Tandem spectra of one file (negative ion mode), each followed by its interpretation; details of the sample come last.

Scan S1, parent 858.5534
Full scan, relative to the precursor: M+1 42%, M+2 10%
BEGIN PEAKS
278.220, 5
279.231, 49 "C18H31O2-"
280.236, 10
347.261, 69 "C22H35O3-"
348.259, 29
365.277, 26
366.270, 5
415.238, 5 "C25H36O3P-"
544.297, 4
560.783, 4
771.481, 4 "C41H72O11P- (loss of C4H9NO)"
824.541, 100
825.550, 32
826.553, 16
END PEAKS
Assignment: Best ion formula, uncertain: C45H81NO12P-. A better scan would help confirm this. Confidence 0.76. RT 185 s. Energy setting: 20.

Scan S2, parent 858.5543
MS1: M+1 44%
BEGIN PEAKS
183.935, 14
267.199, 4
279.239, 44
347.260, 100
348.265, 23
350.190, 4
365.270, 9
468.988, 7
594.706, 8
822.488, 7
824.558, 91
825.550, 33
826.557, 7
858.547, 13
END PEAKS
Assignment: Best ion formula, uncertain: C45H81NO12P-. A better scan would help confirm this. RT 186 s. Energy setting: 20.

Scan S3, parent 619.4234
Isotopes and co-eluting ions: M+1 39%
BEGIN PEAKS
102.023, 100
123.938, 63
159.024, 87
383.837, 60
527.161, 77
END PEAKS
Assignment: Best ion formula, uncertain: C36H59O8-. A better scan would help confirm this. Much of the strong signal is not assigned to this ion. RT 187 s. Energy setting: 20.

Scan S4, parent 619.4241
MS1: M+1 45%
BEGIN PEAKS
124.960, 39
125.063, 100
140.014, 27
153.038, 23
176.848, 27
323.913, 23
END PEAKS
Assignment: Best ion formula, uncertain: C36H59O8-. A better scan would help confirm this. Much of the strong signal is not assigned to this ion. RT 187 s. Energy setting: 20.

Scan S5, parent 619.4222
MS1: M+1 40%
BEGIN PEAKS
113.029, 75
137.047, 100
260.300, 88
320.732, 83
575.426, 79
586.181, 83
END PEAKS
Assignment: Best ion formula, uncertain: C36H59O8-. Much of the strong signal is not assigned to this ion. RT 191 s. Energy setting: 20.

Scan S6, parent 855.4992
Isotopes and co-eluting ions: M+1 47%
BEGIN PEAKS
153.000, 9
222.999, 4
241.012, 20
242.023, 3
277.220, 21
279.233, 13 "C18H31O2-"
280.233, 6
297.039, 2
413.209, 4
415.227, 15
415.350, 3
577.278, 5 "C27H46O11P-"
593.281, 2
855.504, 100 "C45H76O13P- (precursor)"
END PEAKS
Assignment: Composition C45H76O13P-; not identified further. Confidence 0.99. RT 205 s. Energy setting: 20.

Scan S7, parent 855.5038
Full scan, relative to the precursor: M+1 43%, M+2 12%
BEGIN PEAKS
152.997, 5 "C3H6O5P-"
223.007, 8
241.012, 32
242.005, 8
277.190, 4
277.219, 32 "C18H29O2-"
279.240, 39
280.250, 4
413.219, 6 "C21H33O8-"
415.226, 8
575.283, 4
577.276, 9 "C27H46O11P-"
577.322, 5
855.504, 100 "C45H76O13P- (precursor)"
END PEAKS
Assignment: Composition C45H76O13P-; not identified further. Confidence 0.99. RT 206 s. Energy setting: 20.

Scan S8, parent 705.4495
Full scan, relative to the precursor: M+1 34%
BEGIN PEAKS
234.236, 3
277.218, 100 "C18H29O2-"
278.223, 19
427.220, 2
705.446, 7 "C40H66O8P- (precursor)"
END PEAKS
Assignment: [M-H]- of C40H67O8P; probably CCC=CCC=CCC=CCCCCCCCC(=O)OCC(COP(=O)(O)OC)OC(=O)CCCCCCCC=CCC=CCC=CCC or a near isomer. Confidence 0.74. RT 209 s. Energy setting: 20.
Structure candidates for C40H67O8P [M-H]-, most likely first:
74% CCC=CCC=CCC=CCCCCCCCC(=O)OCC(COP(=O)(O)OC)OC(=O)CCCCCCCC=CCC=CCC=CCC
4% CCC=CCC=CCC=CCC=CCCCCCCC(=O)OC(COC(=O)CCCCCCCC=CCC=CCCC)COP(=O)(O)OC
22% something else

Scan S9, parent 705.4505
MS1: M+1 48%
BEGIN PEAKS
110.982, 2
167.005, 2
275.204, 2
277.217, 100 "C18H29O2-"
278.220, 24
279.217, 4
445.253, 3
446.239, 4
705.455, 15 "C40H66O8P- (precursor)"
END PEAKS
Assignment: [M-H]- of C40H67O8P; probably CCC=CCC=CCC=CCCCCCCCC(=O)OCC(COP(=O)(O)OC)OC(=O)CCCCCCCC=CCC=CCC=CCC or a near isomer. Confidence 0.73. RT 209 s. Energy setting: 20.
Structure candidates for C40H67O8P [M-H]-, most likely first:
73% CCC=CCC=CCC=CCCCCCCCC(=O)OCC(COP(=O)(O)OC)OC(=O)CCCCCCCC=CCC=CCC=CCC
4% CCC=CCC=CCC=CCC=CCCCCCCC(=O)OC(COC(=O)CCCCCCCC=CCC=CCCC)COP(=O)(O)OC
23% something else

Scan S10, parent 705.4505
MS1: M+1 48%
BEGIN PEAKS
110.990, 3
277.216, 100 "C18H29O2-"
278.224, 18
445.234, 5 "C22H38O7P-"
705.459, 10
END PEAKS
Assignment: [M-H]- of C40H67O8P; probably CCC=CCC=CCC=CCCCCCCCC(=O)OCC(COP(=O)(O)OC)OC(=O)CCCCCCCC=CCC=CCC=CCC or a near isomer. Confidence 0.74. RT 210 s. Energy setting: 20.
Structure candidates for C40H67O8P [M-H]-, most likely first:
74% CCC=CCC=CCC=CCCCCCCCC(=O)OCC(COP(=O)(O)OC)OC(=O)CCCCCCCC=CCC=CCC=CCC
4% CCC=CCC=CCC=CCC=CCCCCCCC(=O)OC(COC(=O)CCCCCCCC=CCC=CCCC)COP(=O)(O)OC
22% something else

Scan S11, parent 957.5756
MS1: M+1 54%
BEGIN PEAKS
113.021, 62
253.225, 100
277.213, 36
277.225, 20
278.234, 29
287.068, 17
305.090, 38 "C12H17O9-"
379.120, 50 "C22H19O6-"
397.137, 89
415.157, 25
633.354, 45
658.330, 18
911.559, 64 "C49H84O13P- (loss of CH2O2)"
914.453, 22
END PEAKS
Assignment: Best ion formula, uncertain: C50H86O15P-. Confidence 0.56. RT 218 s. Energy setting: 20.

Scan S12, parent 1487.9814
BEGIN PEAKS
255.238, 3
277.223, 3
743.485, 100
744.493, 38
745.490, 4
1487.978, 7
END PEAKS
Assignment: Composition C80H145O20P2-; not identified further. Another ion of the same compound would help confirm this. Much of the strong signal is not assigned to this ion. RT 220 s. Energy setting: 20.

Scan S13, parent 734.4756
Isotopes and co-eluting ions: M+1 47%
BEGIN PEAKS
140.016, 2
277.217, 100 "C18H29O2-"
278.224, 16
474.254, 5
END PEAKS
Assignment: C41H69NO8P-; most likely C41H70NO8P as [M-H]-. No structure assigned. Confidence 0.99. RT 222 s. Energy setting: 20.
Structure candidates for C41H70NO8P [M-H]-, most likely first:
12% CCC=CCC=CCC=CCCCCCCCC(=O)OCC(O)COP(=O)(O)OCCNC(=O)CCCCC=CCC=CCC=CCCCCC
88% something else

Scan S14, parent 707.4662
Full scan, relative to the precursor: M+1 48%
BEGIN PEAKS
167.008, 2
253.224, 3
277.175, 2
277.219, 100 "C18H29O2-"
277.293, 2
278.217, 11
279.236, 77
280.236, 17
445.241, 3
448.255, 3
449.240, 5
707.464, 29 "C40H68O8P- (precursor)"
END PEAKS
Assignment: C40H68O8P-; most likely C40H69O8P as [M-H]-. No structure assigned. Class: Glycerophospholipids. A better scan would help confirm this. Confidence 0.82. RT 222 s. Energy setting: 20.
Structure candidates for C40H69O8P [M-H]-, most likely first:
25% CCC=CCC=CCC=CCCCCCCCC(=O)OC(COC(=O)CCCCCCCC=CCC=CCCCC)COP(=O)(O)OCC
14% CCC=CCC=CCC=CCCCCCCCC(=O)OC(COC(=O)CCCCCCCC=CCC=CCCCCC)COP(=O)(O)OC
61% something else

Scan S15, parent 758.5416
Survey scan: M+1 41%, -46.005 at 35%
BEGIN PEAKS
101.023, 7 "C4H5O3-"
143.042, 6
179.052, 12
225.231, 6
271.223, 6
306.244, 6 "C19H32NO2-"
532.483, 31
533.472, 7 "C38H61O-"
534.482, 8
550.497, 5 "C38H64NO-"
660.580, 7
712.534, 100 "C40H74NO9- (loss of CH2O2)"
713.555, 41
714.546, 12 "C40H76NO9- (loss of CO2)"
END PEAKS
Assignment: Best ion formula, uncertain: C41H76NO11-. Confidence 0.78. RT 226 s. Energy setting: 20.

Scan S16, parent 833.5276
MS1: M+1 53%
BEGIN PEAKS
222.995, 5
241.011, 3
253.092, 3
255.235, 4 "C16H31O2-"
277.218, 100 "C18H29O2-"
277.289, 4
278.219, 15
279.215, 4
280.240, 2
513.312, 6 "C27H45O9-"
833.525, 30 "C43H78O13P- (precursor)"
END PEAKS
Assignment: C43H78O13P-; most likely C43H79O13P as [M-H]-. No structure assigned. A better scan would help confirm this. Confidence 0.84. RT 226 s. Energy setting: 20.

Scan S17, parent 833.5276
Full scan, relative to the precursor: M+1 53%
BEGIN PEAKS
235.083, 4
255.235, 2
277.217, 100 "C18H29O2-"
278.220, 16
279.221, 2
513.311, 2
END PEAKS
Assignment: C43H78O13P-; most likely C43H79O13P as [M-H]-. No structure assigned. A better scan would help confirm this. Confidence 0.85. RT 227 s. Energy setting: 20.

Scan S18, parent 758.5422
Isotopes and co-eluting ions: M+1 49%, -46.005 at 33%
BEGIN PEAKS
113.028, 13
131.035, 18 "C5H7O4-"
143.040, 11
171.001, 10
270.259, 11
277.222, 13
296.262, 12 "C18H34NO2-"
532.484, 11 "C38H62N-"
533.476, 15
551.470, 42 "C34H63O5-"
712.550, 100
713.547, 64
714.559, 21 "C40H76NO9- (loss of CO2)"
715.555, 12
END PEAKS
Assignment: Best ion formula, uncertain: C41H76NO11-. Confidence 0.54. RT 229 s. Energy setting: 20.

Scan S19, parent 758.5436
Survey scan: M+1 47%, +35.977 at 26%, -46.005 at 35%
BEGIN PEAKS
152.985, 18
152.998, 27
217.195, 31 "C16H25-"
227.040, 20 "C6H11O9-"
255.219, 37
265.217, 22 "C17H29O2-"
269.257, 38
270.246, 76 "C16H32NO2-"
532.489, 47 "C38H62N-"
533.465, 100
550.501, 23 "C38H64NO-"
551.510, 17 "C35H67O4-"
712.546, 83
713.539, 64
END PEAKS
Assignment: Composition C41H76NO11-; not identified further. A better scan would help confirm this. Confidence 0.97. RT 230 s. Energy setting: 20.

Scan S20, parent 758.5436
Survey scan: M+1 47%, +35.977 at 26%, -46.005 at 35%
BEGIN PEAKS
194.924, 17
255.222, 21
256.230, 27 "C15H30NO2-"
257.233, 16
277.228, 16
391.236, 18 "C19H35O8-"
409.214, 14 "C29H29O2-"
410.242, 14 "C18H36NO9-"
413.953, 14
532.425, 17 "C29H58NO7-"
533.474, 30
670.471, 33 "C40H64NO7- (loss of CH12O4)"
671.458, 46
712.524, 100
END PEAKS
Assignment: Composition C41H76NO11-; not identified further. A better scan would help confirm this. Confidence 0.96. RT 231 s. Energy setting: 20.

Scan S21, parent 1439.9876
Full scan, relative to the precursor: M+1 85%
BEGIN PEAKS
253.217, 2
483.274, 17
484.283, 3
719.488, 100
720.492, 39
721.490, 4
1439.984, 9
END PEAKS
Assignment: Composition C76H145O20P2-; not identified further. Another ion of the same compound would help confirm this. Much of the strong signal is not assigned to this ion. RT 233 s. Energy setting: 20.

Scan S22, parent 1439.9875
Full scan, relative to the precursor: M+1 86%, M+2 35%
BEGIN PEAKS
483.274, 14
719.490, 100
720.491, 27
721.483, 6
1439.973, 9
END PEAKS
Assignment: Composition C76H145O20P2-; not identified further. Another ion of the same compound would help confirm this. Much of the strong signal is not assigned to this ion. RT 234 s. Energy setting: 20.

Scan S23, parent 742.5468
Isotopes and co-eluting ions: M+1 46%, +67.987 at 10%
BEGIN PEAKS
101.022, 3
152.998, 9
153.123, 3
227.034, 2
245.036, 2
253.215, 22 "C16H29O2-"
255.233, 6 "C16H31O2-"
277.221, 15
278.216, 11
279.229, 3
281.249, 100 "C18H33O2-"
491.278, 2
509.288, 87
534.489, 4 "C34H64NO3-"
END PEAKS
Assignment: Best ion formula, uncertain: C41H76NO10-. Another ion of the same compound would help confirm this. Confidence 0.58. RT 234 s. Energy setting: 20.

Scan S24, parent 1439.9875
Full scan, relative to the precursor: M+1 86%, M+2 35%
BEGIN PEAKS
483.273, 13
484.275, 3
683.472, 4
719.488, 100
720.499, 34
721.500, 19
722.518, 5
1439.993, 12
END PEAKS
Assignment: Composition C76H145O20P2-; not identified further. Another ion of the same compound would help confirm this. Much of the strong signal is not assigned to this ion. RT 235 s. Energy setting: 20.

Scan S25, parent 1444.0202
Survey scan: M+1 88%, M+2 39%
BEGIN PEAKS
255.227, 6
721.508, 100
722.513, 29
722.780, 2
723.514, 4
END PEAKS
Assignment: Composition C76H149O20P2-; not identified further. Another ion of the same compound would help confirm this. Much of the strong signal is not assigned to this ion. RT 239 s. Energy setting: 20.

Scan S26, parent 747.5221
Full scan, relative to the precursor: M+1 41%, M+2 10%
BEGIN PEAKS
153.001, 6
171.006, 2
227.031, 2
255.234, 100 "C16H31O2-"
255.282, 2
256.235, 19
281.250, 40 "C18H33O2-"
282.253, 10
417.226, 3
747.524, 81 "C40H76O10P- (precursor)"
END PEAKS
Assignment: Best ion formula, uncertain: C40H76O10P-. RT 244 s. Energy setting: 20.

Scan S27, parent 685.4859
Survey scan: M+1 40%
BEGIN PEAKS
253.218, 20 "C16H29O2-"
253.231, 7
255.194, 2
255.233, 58 "C16H31O2-"
256.241, 9
277.209, 12
279.230, 100 "C18H31O2-"
280.235, 18
281.234, 2
283.262, 6 "C18H35O2-"
405.232, 4
423.248, 5 "C20H40O7P-"
683.510, 2
685.481, 20 "C38H70O8P- (precursor)"
END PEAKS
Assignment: Tentatively CCCCCCCC=CCCCCCCCC(=O)OCC(COP(=O)(O)OC)OC(=O)CCCCCCCC=CCCCCCCC or a related isomer (C38H71O8P, [M-H]-). Confidence 0.53. RT 245 s. Energy setting: 20.
Structure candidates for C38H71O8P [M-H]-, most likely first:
13% CCCCCC=CCC=CCCCCCCCC(=O)OCC(COP(=O)(O)OC)OC(=O)CCCCCCCCCCCCCCC (in silico)
11% CCCCCCC=CCCCCCCCC(=O)OCC(COP(=O)(O)OC)OC(=O)CCCCCCCC=CCCCCCCCC
4% CCCCCCCC=CCCCCCCCC(=O)OCC(COP(=O)(O)OC)OC(=O)CCCCCCCC=CCCCCCCC
72% something else

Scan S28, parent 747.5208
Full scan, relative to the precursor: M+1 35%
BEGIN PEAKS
152.998, 10
171.002, 5
255.234, 100 "C16H31O2-"
255.290, 5
256.231, 17
281.246, 55 "C18H33O2-"
282.246, 3
282.264, 3
417.241, 3
491.277, 3
492.279, 6
747.520, 79 "C40H76O10P- (precursor)"
END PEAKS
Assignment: Best ion formula, uncertain: C40H76O10P-. RT 246 s. Energy setting: 20.

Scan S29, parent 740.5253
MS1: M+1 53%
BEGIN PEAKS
140.005, 4
255.236, 7
277.217, 100 "C18H29O2-"
278.195, 2
278.221, 20
279.234, 15 "C18H31O2-"
280.228, 3
283.266, 32 "C18H35O2-"
284.272, 9
480.317, 9
740.526, 44 "C41H75NO8P- (precursor)"
END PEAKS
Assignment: A weak lead: PE 36:3, C41H76NO8P, [M-H]-. Confidence 0.50. RT 262 s. Energy setting: 20.

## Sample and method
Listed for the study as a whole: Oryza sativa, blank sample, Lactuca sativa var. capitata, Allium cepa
Instrument: Waters Xevo G2 Q-Tof
This injection: tissue: leaf, stem; growth med: soil (promix and vermiculite); organism: Momordica charantia var. pavel; cultivar: Shimasanngo
Study: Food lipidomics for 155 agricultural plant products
